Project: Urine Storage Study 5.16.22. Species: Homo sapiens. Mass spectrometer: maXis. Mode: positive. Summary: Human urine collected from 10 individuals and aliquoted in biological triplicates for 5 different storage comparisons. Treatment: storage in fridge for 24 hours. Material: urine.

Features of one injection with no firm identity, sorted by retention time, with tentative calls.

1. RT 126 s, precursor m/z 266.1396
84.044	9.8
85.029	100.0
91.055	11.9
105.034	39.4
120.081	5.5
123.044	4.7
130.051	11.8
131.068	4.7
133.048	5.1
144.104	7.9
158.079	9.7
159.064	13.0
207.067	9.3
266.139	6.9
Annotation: Composition C14H20NO4+; not identified further. A better scan would help confirm this. Estimated probability 0.98.

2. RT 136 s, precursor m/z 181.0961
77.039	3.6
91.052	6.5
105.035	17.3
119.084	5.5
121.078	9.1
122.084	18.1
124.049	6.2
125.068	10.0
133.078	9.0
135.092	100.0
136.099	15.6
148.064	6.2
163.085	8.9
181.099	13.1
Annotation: Mass differences fit CH2O2 to 135.092. Low-mass fragments fit 135.092 C8H11N2+. Formula: undetermined. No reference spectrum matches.

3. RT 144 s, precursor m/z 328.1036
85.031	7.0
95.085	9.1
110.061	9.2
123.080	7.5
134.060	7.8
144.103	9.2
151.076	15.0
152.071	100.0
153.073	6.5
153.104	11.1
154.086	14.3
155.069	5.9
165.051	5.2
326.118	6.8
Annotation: Mass differences fit C6H8O6 to 152.071. Fragment formulas: 154.086 C8H12NO2+, 152.071 C8H10NO2+, 151.076 C9H11O2+, 144.103 C7H14NO2+. [M+H]+ of C14H17NO8; a weak lead is Acetaminophen glucuronide, CC(=O)Nc1ccc(OC2OC(C(=O)O)C(O)C(O)C2O)cc1 or something close to it. Class: Organooxygen compounds. Estimated probability 0.62.
Candidates for C14H17NO8 [M+H]+, with the chance of each: Acetaminophen glucuronide, CC(=O)Nc1ccc(OC2OC(C(=O)O)C(O)C(O)C2O)cc1 (0.62) | CC(=O)Nc1ccccc1OC1OC(C(=O)O)C(O)C(O)C1O (0.10) | none of these (0.28)

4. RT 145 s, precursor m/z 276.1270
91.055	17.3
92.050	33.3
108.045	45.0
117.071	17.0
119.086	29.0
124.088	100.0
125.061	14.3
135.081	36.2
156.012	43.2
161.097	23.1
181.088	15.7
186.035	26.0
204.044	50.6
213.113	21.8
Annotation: Best ion formula, uncertain: C12H22NO4S+. The call may need more than this one scan. Estimated probability 0.59.
Candidates for C12H21NO4S [M+H]+, with the chance of each: 2-(7-carboxyheptyl)-1,3-thiazolidine-4-carboxylic acid, O=C(O)CCCCCCCC1NC(C(=O)O)CS1 (0.30) | none of these (0.70)

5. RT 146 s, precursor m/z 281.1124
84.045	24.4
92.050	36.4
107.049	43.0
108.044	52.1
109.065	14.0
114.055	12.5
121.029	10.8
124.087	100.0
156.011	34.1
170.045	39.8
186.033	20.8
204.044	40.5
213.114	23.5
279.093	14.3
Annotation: Ion C13H17N2O5+, likely [M+H]+ of C13H16N2O5; structure open.

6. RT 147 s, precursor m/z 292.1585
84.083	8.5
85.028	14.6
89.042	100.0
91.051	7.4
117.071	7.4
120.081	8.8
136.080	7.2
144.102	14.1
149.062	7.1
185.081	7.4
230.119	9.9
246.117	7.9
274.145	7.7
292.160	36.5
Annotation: Best ion formula, uncertain: C13H26NO4S+. A better scan would help confirm this. Estimated probability 0.77.

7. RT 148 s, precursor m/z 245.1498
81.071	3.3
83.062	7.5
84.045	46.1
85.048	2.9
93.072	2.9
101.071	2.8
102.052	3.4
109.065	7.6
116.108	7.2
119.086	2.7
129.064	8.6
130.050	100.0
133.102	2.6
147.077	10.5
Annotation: Peaks explained: 147.077 C5H11N2O3+, 130.050 C5H8NO3+, 84.045 C4H6NO+. Likely hexanoylglutamine, CCCCCC(=O)NC(CCC(N)=O)C(=O)O (C11H20N2O4, [M+H]+). Class: Carboxylic acids and derivatives. Estimated probability 0.76.
Candidates for C11H20N2O4 [M+H]+, with the chance of each: hexanoylglutamine, CCCCCC(=O)NC(CCC(N)=O)C(=O)O (0.76) | none of these (0.24)

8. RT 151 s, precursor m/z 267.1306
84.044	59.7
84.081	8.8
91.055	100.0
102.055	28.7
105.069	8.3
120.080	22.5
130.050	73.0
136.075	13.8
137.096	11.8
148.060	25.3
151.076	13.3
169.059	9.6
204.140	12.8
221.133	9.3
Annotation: Low-mass fragments fit 137.096 C9H13O+, 130.050 C5H8NO3+, 102.055 C4H8NO2+. Formula: undetermined. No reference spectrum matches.
